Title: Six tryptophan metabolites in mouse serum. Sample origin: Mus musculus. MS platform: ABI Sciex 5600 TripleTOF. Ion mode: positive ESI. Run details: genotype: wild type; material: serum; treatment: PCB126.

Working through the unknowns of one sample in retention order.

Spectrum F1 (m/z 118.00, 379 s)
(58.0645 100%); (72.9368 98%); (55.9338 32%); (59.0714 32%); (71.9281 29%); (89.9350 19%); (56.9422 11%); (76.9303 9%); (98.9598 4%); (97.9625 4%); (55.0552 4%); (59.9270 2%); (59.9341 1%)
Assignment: Reads as inorganic or metal-containing ion. (p = 0.80)

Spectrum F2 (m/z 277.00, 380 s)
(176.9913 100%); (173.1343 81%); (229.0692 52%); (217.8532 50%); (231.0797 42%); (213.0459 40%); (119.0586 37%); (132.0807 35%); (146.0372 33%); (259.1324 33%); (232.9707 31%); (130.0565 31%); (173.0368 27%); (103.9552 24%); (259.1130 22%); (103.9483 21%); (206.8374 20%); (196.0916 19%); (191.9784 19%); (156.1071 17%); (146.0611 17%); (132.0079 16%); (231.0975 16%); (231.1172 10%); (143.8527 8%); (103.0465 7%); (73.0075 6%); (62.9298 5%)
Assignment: Reads as inorganic or metal-containing ion. A better scan would help confirm this. (p = 0.78)

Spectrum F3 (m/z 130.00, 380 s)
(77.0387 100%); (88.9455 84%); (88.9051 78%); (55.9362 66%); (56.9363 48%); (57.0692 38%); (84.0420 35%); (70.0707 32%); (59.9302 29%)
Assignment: Reads as inorganic or metal-containing ion. (p = 0.80)

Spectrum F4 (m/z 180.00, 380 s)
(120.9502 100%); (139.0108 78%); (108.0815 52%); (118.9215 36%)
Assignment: Reads as inorganic or metal-containing ion. A better scan would help confirm this. (p = 0.78)

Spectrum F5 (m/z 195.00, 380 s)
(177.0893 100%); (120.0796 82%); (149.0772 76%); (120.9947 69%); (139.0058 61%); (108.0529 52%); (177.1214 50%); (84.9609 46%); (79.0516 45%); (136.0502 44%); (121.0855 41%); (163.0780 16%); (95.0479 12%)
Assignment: Unknown.

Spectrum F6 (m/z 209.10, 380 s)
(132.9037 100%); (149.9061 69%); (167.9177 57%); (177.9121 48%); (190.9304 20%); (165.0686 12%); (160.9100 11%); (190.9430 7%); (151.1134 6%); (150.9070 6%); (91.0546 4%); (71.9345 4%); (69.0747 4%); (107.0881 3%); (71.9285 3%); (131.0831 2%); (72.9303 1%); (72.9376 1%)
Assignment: Reads as inorganic or metal-containing ion. (p = 0.80)

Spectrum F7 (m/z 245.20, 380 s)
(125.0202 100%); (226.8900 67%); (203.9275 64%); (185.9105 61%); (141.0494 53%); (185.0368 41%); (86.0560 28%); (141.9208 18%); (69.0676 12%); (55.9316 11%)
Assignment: Reads as inorganic or metal-containing ion. A better scan would help confirm this. (p = 0.78)

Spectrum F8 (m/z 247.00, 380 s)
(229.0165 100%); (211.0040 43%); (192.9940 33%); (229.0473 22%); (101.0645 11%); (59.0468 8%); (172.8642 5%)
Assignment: Reads as inorganic or metal-containing ion. A better scan would help confirm this. (p = 0.78)

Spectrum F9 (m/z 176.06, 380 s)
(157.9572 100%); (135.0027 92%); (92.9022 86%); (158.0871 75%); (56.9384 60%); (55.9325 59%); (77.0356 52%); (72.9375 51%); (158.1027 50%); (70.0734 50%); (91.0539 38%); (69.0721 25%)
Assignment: Reads as inorganic or metal-containing ion. A better scan would help confirm this. (p = 0.78) The spectrum may be mixed.

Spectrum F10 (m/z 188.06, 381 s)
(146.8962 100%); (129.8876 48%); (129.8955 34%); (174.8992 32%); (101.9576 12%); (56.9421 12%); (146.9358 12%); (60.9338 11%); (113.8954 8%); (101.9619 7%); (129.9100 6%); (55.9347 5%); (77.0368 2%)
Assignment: Reads as inorganic or metal-containing ion. (p = 0.80)

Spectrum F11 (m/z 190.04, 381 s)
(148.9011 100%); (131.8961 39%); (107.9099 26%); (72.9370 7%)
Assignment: Reads as inorganic or metal-containing ion. (p = 0.80)

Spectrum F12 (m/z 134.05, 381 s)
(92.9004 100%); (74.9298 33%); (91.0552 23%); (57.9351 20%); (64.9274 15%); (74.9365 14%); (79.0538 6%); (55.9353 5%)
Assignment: Reads as inorganic or metal-containing ion. (p = 0.80)

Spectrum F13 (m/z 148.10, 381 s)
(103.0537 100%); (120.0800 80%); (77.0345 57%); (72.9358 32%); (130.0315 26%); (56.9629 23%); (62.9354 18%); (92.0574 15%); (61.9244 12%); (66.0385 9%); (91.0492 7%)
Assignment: Reads as inorganic or metal-containing ion. A better scan would help confirm this. (p = 0.78)

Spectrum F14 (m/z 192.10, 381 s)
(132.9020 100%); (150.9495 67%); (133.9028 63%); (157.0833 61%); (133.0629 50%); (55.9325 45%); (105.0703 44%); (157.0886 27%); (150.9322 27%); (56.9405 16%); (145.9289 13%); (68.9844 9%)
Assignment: Reads as inorganic or metal-containing ion. A better scan would help confirm this. (p = 0.78)

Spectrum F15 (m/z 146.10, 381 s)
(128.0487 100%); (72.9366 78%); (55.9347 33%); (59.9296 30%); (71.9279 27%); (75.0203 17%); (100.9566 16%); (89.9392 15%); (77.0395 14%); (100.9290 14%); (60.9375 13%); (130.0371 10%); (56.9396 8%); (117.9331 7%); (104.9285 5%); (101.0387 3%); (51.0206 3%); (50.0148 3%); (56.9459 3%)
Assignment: Reads as inorganic or metal-containing ion. (p = 0.80)

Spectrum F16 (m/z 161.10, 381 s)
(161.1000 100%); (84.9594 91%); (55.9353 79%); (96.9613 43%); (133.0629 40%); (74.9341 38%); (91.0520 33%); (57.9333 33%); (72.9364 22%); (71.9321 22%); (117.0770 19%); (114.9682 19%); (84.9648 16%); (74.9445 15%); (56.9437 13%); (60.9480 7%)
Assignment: Reads as inorganic or metal-containing ion. A better scan would help confirm this. (p = 0.78)

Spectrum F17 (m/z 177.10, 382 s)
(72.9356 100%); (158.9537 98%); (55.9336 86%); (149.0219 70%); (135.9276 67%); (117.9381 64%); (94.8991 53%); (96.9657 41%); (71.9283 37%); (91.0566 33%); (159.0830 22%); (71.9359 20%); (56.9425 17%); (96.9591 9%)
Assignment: Reads as inorganic or metal-containing ion. A better scan would help confirm this. (p = 0.78)

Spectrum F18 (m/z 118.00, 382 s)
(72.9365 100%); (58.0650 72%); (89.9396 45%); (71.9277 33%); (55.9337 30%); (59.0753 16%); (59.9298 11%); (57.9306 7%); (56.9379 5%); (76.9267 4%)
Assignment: Reads as inorganic or metal-containing ion. (p = 0.80)

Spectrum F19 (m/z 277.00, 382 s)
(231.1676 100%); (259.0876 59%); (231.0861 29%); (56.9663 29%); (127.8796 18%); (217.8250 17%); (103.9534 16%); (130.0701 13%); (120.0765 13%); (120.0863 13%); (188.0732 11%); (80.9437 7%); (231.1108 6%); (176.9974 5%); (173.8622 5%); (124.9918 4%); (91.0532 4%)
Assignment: Reads as inorganic or metal-containing ion. A better scan would help confirm this. (p = 0.78)
